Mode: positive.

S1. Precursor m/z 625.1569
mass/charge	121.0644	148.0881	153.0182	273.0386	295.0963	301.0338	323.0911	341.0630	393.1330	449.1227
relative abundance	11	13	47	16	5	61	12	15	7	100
label	C8H9O+	C10H12O+•	C7H5O4+	C14H9O6+	C18H15O4+	C15H9O7+	C19H15O5+	-	C23H21O6+	C25H21O8+ loss of C6H8O6
Assignment: Ion formula probably C31H29O14+. A better scan would help confirm this. RT = 5.8 min.
Chance of each structure for C31H28O14 [M+H]+: COc1cc(C=CC(=O)OC2C(c3c(O)cc4oc(-c5ccc(O)c(O)c5)cc(=O)c4c3O)OC(CO)C(O)C2O)ccc1O, p=10%; not listed, p=90%

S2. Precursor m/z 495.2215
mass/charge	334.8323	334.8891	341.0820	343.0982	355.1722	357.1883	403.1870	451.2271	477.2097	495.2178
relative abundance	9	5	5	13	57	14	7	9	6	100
label	-	-	-	-	C16H28NaO7+ loss of C7H8O3	C16H30NaO7+ loss of C7H6O3	-	-	C23H34NaO9+ loss of H2O	precursor
Assignment: Ion formula probably C23H36NaO10+. A better scan would help confirm this. RT = 5.8 min

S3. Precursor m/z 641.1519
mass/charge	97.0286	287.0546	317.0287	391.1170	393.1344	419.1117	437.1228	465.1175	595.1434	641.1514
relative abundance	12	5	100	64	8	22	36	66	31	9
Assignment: Candidate ion formulas, none certain: C31H29O15+ (88% of fragment height). Top candidate: [M+H]+ of C31H28O15. If C31H29O15+: fragment formulas: 595.1434 C30H27O13+, 465.1175 C25H21O9+, 437.1228 C24H21O8+, 419.1117 C24H19O7+, 393.1344 C23H21O6+, 391.1170 C23H19O6+, 317.0287 C15H9O8+, 287.0546 C15H11O6+, 97.0286 C5H5O2+. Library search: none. RT = 5.8 min

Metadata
Sample origin: Anethum foeniculum
MS platform: Orbitrap Fusion
Sample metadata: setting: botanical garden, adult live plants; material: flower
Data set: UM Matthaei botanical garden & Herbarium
Tags: Plant peptides
